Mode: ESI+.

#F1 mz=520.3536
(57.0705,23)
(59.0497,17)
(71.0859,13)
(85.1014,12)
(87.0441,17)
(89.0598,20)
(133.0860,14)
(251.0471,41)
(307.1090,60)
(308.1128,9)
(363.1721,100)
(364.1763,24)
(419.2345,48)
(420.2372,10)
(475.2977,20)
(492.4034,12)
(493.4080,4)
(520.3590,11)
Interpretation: [M+NH4]+ of C30H47O4P; best candidate, uncertain: bis(2,4-ditert-butylphenyl) ethyl phosphate, CCOP(=O)(Oc1ccc(C(C)(C)C)cc1C(C)(C)C)Oc1ccc(C(C)(C)C)cc1C(C)(C)C. (p = 0.63). Eluted at 5.5 min.
Annotated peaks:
57.0705 C4H9+
59.0497 C3H7O+
71.0859 C5H11+
85.1014 C6H13+
251.0471 C12H12O4P+
307.1090 C16H20O4P+
363.1721 C20H28O4P+ (C10H23N lost)
419.2345 C24H36O4P+ (C6H15N lost)
475.2977 C28H44O4P+ (C2H7N lost)
520.3590 precursor
Candidates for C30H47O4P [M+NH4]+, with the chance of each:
bis(2,4-ditert-butylphenyl) ethyl phosphate, CCOP(=O)(Oc1ccc(C(C)(C)C)cc1C(C)(C)C)Oc1ccc(C(C)(C)C)cc1C(C)(C)C (0.63)
something else (0.37)

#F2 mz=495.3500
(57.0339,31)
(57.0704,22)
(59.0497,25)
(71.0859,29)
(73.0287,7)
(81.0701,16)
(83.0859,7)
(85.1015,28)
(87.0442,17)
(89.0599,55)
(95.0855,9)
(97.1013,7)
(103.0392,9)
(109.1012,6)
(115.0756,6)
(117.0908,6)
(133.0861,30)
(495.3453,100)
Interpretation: Small ions: 115.0756 C6H11O2+, 109.1012 C8H13+, 103.0392 C4H7O3+, 97.1013 C7H13+, 95.0855 C7H11+, 89.0599 C4H9O2+, 87.0442 C4H7O2+, 85.1015 C6H13+, 83.0859 C6H11+, 81.0701 C6H9+, 73.0287 C3H5O2+, 71.0859 C5H11+, 59.0497 C3H7O+, 57.0704 C4H9+, 57.0339 C3H5O+. Possible markers: 89.0599 (polyethylene glycol unit). Formula candidates: C25H51O9+ (97% of fragment height). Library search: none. Eluted at 5.4 min.

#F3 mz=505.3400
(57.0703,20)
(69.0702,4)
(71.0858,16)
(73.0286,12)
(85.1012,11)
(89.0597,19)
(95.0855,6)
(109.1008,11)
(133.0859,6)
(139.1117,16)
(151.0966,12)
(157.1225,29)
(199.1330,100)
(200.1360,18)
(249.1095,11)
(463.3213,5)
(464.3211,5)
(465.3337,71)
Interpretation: Small ions: 109.1008 C8H13+, 95.0855 C7H11+, 89.0597 C4H9O2+, 85.1012 C6H13+, 73.0286 C3H5O2+, 71.0858 C5H11+, 57.0703 C4H9+. Possible markers: 89.0597 (polyethylene glycol unit). No formula scored well. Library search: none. Eluted at 5.5 min.

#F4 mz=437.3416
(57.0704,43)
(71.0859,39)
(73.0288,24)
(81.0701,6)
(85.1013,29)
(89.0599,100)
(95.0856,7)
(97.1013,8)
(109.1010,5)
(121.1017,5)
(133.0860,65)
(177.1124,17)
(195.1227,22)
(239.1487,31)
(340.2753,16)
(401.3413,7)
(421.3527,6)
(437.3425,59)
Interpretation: Best ion formula, uncertain: C30H45O2+. This ion alone may not settle the call. (p = 0.87). Eluted at 5.5 min.
Annotated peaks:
57.0704 C4H9+
71.0859 C5H11+
73.0288 C3H5O2+
81.0701 C6H9+
85.1013 C6H13+
95.0856 C7H11+
97.1013 C7H13+
109.1010 C8H13+
121.1017 C9H13+
340.2753 C24H36O+•
437.3425 precursor

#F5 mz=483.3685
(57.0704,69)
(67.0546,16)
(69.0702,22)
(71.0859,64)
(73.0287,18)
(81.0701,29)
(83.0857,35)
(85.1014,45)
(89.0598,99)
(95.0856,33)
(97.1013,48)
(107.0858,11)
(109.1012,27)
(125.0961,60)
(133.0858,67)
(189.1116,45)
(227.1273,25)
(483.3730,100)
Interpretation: Formula candidates: C28H51O6+ (100% of fragment height). The first would be C28H50O6 as [M+H]+. If C28H51O6+: fragments: 227.1273 C12H19O4+, 189.1116 C9H17O4+, 125.0961 C8H13O+, 109.1012 C8H13+, 107.0858 C8H11+, 97.1013 C7H13+, 95.0856 C7H11+, 85.1014 C6H13+, 83.0857 C6H11+, 81.0701 C6H9+, 73.0287 C3H5O2+, 71.0859 C5H11+, 69.0702 C5H9+, 67.0546 C5H7+, 57.0704 C4H9+. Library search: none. Eluted at 5.4 min.

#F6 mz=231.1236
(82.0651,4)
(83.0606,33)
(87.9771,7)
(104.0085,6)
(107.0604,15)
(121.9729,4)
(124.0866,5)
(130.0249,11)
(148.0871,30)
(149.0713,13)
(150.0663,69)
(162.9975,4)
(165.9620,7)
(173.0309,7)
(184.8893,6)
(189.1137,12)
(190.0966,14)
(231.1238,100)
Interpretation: Likely formula C12H14N4O ([M+H]+, ion C12H15N4O+). A better scan would help confirm this. (p = 0.88). Eluted at 5.5 min.
Annotated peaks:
82.0651 C5H8N+ (C7H7N3O lost)
83.0606 C4H7N2+ (C8H8N2O lost)
107.0604 C6H7N2+ (C6H8N2O lost)
124.0866 C6H10N3+ (C6H5NO lost)
148.0871 C8H10N3+ (C4H5NO lost)
149.0713 C8H9N2O+ (C4H6N2 lost)
150.0663 C7H8N3O+ (C5H7N lost)
189.1137 C10H13N4+ (C2H2O lost)
190.0966 C10H12N3O+ (C2H3N lost)
231.1238 precursor

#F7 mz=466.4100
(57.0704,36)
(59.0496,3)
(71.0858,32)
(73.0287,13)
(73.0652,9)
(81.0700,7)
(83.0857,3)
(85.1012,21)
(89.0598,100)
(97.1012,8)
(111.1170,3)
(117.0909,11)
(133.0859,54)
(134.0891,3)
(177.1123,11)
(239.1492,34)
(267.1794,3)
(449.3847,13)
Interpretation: Tentatively CCCCCCCCCCCCCCCOCCOCCOCCOCCOCCO or a related isomer (C25H52O6, [M+NH4]+). (p = 0.54). Eluted at 5.4 min.
Annotated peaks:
57.0704 C4H9+
71.0858 C5H11+
73.0287 C3H5O2+
73.0652 C4H9O+
81.0700 C6H9+
85.1012 C6H13+
97.1012 C7H13+
117.0909 C6H13O2+
239.1492 C10H23O6+
449.3847 C25H53O6+ (NH3 lost)
Candidates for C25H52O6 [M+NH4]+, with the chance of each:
CCCCCCCCCCCCCCCOCCOCCOCCOCCOCCO (0.54)
something else (0.46)

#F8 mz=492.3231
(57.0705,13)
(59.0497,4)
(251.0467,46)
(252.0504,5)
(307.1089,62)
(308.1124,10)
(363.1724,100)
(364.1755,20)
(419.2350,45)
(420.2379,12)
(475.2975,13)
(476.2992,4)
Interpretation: [M+NH4]+ of C28H43O4P; best candidate, uncertain: bis(2,4-ditert-butylphenyl) hydrogen phosphate, CC(C)(C)c1ccc(OP(=O)(O)Oc2ccc(C(C)(C)C)cc2C(C)(C)C)c(C(C)(C)C)c1. (p = 0.64). Eluted at 5.5 min.
Annotated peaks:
57.0705 C4H9+
251.0467 C12H12O4P+
307.1089 C16H20O4P+ (C12H27N lost)
363.1724 C20H28O4P+ (C8H19N lost)
419.2350 C24H36O4P+ (C4H11N lost)
475.2975 C28H44O4P+ (NH3 lost)
Candidates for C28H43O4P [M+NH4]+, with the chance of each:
bis(2,4-ditert-butylphenyl) hydrogen phosphate, CC(C)(C)c1ccc(OP(=O)(O)Oc2ccc(C(C)(C)C)cc2C(C)(C)C)c(C(C)(C)C)c1 (0.64)
bis(2,6-ditert-butylphenyl) hydrogen phosphate, CC(C)(C)c1cccc(C(C)(C)C)c1OP(=O)(O)Oc1c(C(C)(C)C)cccc1C(C)(C)C (0.04)
bis(3,5-ditert-butylphenyl) hydrogen phosphate, CC(C)(C)c1cc(OP(=O)(O)Oc2cc(C(C)(C)C)cc(C(C)(C)C)c2)cc(C(C)(C)C)c1 (0.03)
something else (0.29)

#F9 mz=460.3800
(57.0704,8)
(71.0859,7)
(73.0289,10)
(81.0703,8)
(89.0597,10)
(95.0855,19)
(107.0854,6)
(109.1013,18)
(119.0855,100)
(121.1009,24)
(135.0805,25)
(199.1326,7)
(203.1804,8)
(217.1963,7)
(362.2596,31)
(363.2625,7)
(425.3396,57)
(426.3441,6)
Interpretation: Best ion formula, uncertain: C29H50NO3+. (p = 0.59). Eluted at 5.5 min.
Annotated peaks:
57.0704 C4H9+
71.0859 C5H11+
73.0289 C3H5O2+
81.0703 C6H9+
95.0855 C7H11+
107.0854 C8H11+
109.1013 C8H13+
119.0855 C9H11+
121.1009 C9H13+
135.0805 C9H11O+
199.1326 C11H19O3+
203.1804 C15H23+
217.1963 C16H25+
425.3396 C29H45O2+ (H2O + NH3 lost)

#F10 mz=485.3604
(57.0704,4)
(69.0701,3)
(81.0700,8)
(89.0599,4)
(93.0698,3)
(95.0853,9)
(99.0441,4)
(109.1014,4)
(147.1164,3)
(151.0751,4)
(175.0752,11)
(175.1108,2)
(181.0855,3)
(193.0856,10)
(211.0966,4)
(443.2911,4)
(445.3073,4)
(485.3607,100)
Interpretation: Best ion formula, uncertain: C31H49O4+. A better scan would help confirm this. (p = 0.64). Eluted at 5.5 min.
Annotated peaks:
57.0704 C4H9+
69.0701 C5H9+
81.0700 C6H9+
93.0698 C7H9+
95.0853 C7H11+
99.0441 C5H7O2+
109.1014 C8H13+
147.1164 C11H15+
151.0751 C9H11O2+
175.0752 C11H11O2+
175.1108 C12H15O+
181.0855 C10H13O3+
193.0856 C11H13O3+
211.0966 C11H15O4+
485.3607 precursor

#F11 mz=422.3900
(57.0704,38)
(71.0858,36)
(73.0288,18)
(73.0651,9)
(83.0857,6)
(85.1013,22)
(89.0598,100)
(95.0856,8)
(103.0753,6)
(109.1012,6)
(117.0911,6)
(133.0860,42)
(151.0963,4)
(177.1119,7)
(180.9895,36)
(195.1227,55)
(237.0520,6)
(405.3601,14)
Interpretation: Small ions: 109.1012 C8H13+, 95.0856 C7H11+, 89.0598 C4H9O2+, 85.1013 C6H13+, 83.0857 C6H11+, 73.0651 C4H9O+, 73.0288 C3H5O2+, 71.0858 C5H11+, 57.0704 C4H9+. Possible markers: 89.0598 (polyethylene glycol unit). No formula scored well. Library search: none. Eluted at 5.4 min.

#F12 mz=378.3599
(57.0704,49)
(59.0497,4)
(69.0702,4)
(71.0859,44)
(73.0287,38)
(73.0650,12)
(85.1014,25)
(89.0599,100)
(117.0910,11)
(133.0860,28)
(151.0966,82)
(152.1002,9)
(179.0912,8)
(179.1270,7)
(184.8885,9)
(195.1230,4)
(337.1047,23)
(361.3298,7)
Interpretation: Tentatively 2-[2-(2-pentadecoxyethoxy)ethoxy]ethanol, CCCCCCCCCCCCCCCOCCOCCOCCO or a related isomer (C21H44O4, [M+NH4]+). (p = 0.68). Eluted at 5.4 min.
Annotated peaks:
57.0704 C4H9+
71.0859 C5H11+
73.0287 C3H5O2+
73.0650 C4H9O+
85.1014 C6H13+
117.0910 C6H13O2+
151.0966 C6H15O4+
179.1270 C8H19O4+ (C13H29N lost)
361.3298 C21H45O4+ (NH3 lost)
Candidates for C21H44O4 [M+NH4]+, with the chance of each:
2-[2-(2-pentadecoxyethoxy)ethoxy]ethanol, CCCCCCCCCCCCCCCOCCOCCOCCO (0.68)
something else (0.32)

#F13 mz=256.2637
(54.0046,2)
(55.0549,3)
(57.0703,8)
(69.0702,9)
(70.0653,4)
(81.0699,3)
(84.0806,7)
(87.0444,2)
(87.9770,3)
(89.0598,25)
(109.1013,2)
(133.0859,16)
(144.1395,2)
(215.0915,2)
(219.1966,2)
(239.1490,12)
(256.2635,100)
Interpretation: Best ion formula, uncertain: C16H34NO+. A better scan would help confirm this. Eluted at 5.5 min.

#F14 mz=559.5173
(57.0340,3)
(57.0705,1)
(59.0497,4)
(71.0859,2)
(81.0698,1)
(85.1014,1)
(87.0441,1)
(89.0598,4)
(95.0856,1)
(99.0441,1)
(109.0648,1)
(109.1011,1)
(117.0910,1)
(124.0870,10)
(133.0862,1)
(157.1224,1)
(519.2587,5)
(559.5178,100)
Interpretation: Ion formula C34H68N2NaO2+; adduct and structure open. This ion alone may not settle the call. (p = 0.92). Eluted at 5.5 min.
Annotated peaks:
57.0340 C3H5O+
57.0705 C4H9+
59.0497 C3H7O+
71.0859 C5H11+
81.0698 C6H9+
85.1014 C6H13+
87.0441 C4H7O2+
95.0856 C7H11+
99.0441 C5H7O2+
109.0648 C7H9O+
109.1011 C8H13+
117.0910 C6H13O2+
157.1224 C9H17O2+
559.5178 precursor

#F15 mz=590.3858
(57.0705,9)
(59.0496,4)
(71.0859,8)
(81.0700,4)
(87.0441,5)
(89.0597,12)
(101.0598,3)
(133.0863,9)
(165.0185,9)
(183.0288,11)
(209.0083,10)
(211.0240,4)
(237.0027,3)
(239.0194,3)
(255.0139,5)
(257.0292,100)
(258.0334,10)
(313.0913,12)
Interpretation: Small ions: 133.0863 C6H13O3+, 89.0597 C4H9O2+, 71.0859 C5H11+, 57.0705 C4H9+. No formula scored well. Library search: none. Eluted at 5.4 min.

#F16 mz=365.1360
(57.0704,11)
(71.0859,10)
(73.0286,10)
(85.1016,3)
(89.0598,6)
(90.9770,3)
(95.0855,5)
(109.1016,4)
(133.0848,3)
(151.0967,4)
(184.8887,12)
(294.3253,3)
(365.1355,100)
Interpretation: Ion formula C20H22NaO5+; adduct and structure open. This ion alone may not settle the call. (p = 0.96). Eluted at 5.5 min.
Annotated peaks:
57.0704 C4H9+
71.0859 C5H11+
73.0286 C3H5O2+
85.1016 C6H13+
95.0855 C7H11+
109.1016 C8H13+
151.0967 C6H15O4+
365.1355 precursor

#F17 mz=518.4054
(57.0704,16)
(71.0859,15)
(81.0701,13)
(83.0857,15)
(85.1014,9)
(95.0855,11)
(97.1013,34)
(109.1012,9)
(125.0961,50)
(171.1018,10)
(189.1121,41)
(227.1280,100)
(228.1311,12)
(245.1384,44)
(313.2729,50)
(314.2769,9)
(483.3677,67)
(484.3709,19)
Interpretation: Best ion formula, uncertain: C28H56NO7+. Eluted at 5.4 min.
Annotated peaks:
57.0704 C4H9+
71.0859 C5H11+
81.0701 C6H9+
83.0857 C6H11+
85.1014 C6H13+
95.0855 C7H11+
97.1013 C7H13+
109.1012 C8H13+
125.0961 C8H13O+
171.1018 C9H15O3+
189.1121 C9H17O4+
227.1280 C12H19O4+
245.1384 C12H21O5+
313.2729 C19H37O3+
483.3677 C28H51O6+ (H2O + NH3 lost)

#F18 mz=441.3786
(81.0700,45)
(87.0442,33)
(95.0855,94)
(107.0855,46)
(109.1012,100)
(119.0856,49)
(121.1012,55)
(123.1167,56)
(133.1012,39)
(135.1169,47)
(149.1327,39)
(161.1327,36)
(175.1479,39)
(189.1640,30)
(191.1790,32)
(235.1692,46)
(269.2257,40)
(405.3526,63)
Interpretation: Small ions: 161.1327 C12H17+, 149.1327 C11H17+, 135.1169 C10H15+, 133.1012 C10H13+, 123.1167 C9H15+, 121.1012 C9H13+, 119.0856 C9H11+, 109.1012 C8H13+, 107.0855 C8H11+, 95.0855 C7H11+, 87.0442 C4H7O2+, 81.0700 C6H9+. No formula scored well. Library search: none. Eluted at 5.3 min.

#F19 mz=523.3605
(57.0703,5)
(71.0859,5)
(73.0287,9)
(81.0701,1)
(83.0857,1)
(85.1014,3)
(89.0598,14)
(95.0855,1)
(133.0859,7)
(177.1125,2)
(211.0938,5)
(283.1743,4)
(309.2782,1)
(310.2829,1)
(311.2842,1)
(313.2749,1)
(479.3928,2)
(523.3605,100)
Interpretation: Best ion formula, uncertain: C28H52NaO7+. Eluted at 5.4 min.
Annotated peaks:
57.0703 C4H9+
71.0859 C5H11+
73.0287 C3H5O2+
81.0701 C6H9+
83.0857 C6H11+
85.1014 C6H13+
95.0855 C7H11+
211.0938 C9H16NaO4+
283.1743 C12H27O7+
313.2749 C19H37O3+
523.3605 precursor

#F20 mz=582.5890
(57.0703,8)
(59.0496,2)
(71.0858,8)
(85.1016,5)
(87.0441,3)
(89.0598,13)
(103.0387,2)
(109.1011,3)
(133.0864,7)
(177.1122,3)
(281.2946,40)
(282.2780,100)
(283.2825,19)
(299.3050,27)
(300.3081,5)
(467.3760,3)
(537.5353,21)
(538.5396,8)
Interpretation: Best ion formula, uncertain: C36H76N3O2+. (p = 0.58). Eluted at 5.4 min.
Annotated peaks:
57.0703 C4H9+
71.0858 C5H11+
85.1016 C6H13+
281.2946 C18H37N2+
282.2780 C18H36NO+
299.3050 C18H39N2O+
537.5353 C34H69N2O2+ (C2H7N lost)
Candidates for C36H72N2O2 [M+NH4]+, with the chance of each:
N-[2-(hexadecanoylamino)ethyl]octadecanamide, CCCCCCCCCCCCCCCCCC(=O)NCCNC(=O)CCCCCCCCCCCCCCC (0.16)
something else (0.84)

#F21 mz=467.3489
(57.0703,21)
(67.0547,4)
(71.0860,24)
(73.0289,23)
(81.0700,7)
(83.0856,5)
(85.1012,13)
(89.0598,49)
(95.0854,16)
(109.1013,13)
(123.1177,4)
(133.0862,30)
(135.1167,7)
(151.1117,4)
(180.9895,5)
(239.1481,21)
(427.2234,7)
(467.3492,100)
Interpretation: Likely formula C29H48O3 ([M+Na]+, ion C29H48NaO3+). This ion alone may not settle the call. (p = 0.82). Eluted at 5.4 min.
Annotated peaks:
57.0703 C4H9+
67.0547 C5H7+
71.0860 C5H11+
73.0289 C3H5O2+
81.0700 C6H9+
83.0856 C6H11+
85.1012 C6H13+
95.0854 C7H11+
109.1013 C8H13+
123.1177 C9H15+
135.1167 C10H15+
151.1117 C10H15O+
467.3492 precursor

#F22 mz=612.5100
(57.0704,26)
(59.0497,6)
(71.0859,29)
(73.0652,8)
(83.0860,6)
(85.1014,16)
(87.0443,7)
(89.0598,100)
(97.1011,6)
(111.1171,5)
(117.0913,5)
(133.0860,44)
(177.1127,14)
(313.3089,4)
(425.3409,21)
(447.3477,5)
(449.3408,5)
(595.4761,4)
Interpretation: Small ions: 117.0913 C6H13O2+, 111.1171 C8H15+, 97.1011 C7H13+, 89.0598 C4H9O2+, 87.0443 C4H7O2+, 85.1014 C6H13+, 83.0860 C6H11+, 73.0652 C4H9O+, 71.0859 C5H11+, 59.0497 C3H7O+, 57.0704 C4H9+. Possible markers: 89.0598 (polyethylene glycol unit). No formula scored well. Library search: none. Eluted at 5.5 min.

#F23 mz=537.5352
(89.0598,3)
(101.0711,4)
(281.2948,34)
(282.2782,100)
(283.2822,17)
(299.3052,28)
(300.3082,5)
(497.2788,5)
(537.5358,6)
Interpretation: Tentatively N-[2-(hexadecanoylamino)ethyl]hexadecanamide, CCCCCCCCCCCCCCCC(=O)NCCNC(=O)CCCCCCCCCCCCCCC or a related isomer (C34H68N2O2, [M+H]+). Likely class: Fatty Acyls. (p = 0.68). Eluted at 5.5 min.
Annotated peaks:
281.2948 C18H37N2+
282.2782 C18H36NO+
299.3052 C18H39N2O+
537.5358 precursor
Candidates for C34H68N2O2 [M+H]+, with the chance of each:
N-[2-(hexadecanoylamino)ethyl]hexadecanamide, CCCCCCCCCCCCCCCC(=O)NCCNC(=O)CCCCCCCCCCCCCCC (0.68)
something else (0.32)

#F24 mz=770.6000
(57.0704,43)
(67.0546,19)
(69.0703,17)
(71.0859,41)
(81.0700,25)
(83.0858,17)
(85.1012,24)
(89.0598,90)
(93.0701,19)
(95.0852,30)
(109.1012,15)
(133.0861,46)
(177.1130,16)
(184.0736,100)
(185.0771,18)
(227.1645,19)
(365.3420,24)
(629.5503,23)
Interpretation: Small ions: 109.1012 C8H13+, 95.0852 C7H11+, 93.0701 C7H9+, 89.0598 C4H9O2+, 85.1012 C6H13+, 83.0858 C6H11+, 81.0700 C6H9+, 71.0859 C5H11+, 69.0703 C5H9+, 67.0546 C5H7+, 57.0704 C4H9+. Possible markers: 89.0598 (polyethylene glycol unit). No formula scored well. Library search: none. Eluted at 5.4 min.

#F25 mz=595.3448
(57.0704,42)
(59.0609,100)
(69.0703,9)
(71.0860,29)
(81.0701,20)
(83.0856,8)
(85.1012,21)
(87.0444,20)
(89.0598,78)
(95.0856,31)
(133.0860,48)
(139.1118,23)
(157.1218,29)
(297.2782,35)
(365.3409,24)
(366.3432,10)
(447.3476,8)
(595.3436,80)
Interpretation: Small ions: 95.0856 C7H11+, 89.0598 C4H9O2+, 87.0444 C4H7O2+, 85.1012 C6H13+, 83.0856 C6H11+, 81.0701 C6H9+, 71.0860 C5H11+, 69.0703 C5H9+, 59.0609 C2H7N2+, 57.0704 C4H9+. Possible markers: 89.0598 (polyethylene glycol unit). Formula candidates: C27H51N2O12+ (94% of fragment height). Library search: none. Eluted at 5.4 min.

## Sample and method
Organism: Homo sapiens
Acquired on: Q Exactive
Sample metadata: time: day 0; material: feces; method: C18 reverse phase, positive ESI, Q Exactive; extract: ethanol-water (9:1)
Keywords: SEED, untargeted metabolomics, fecal
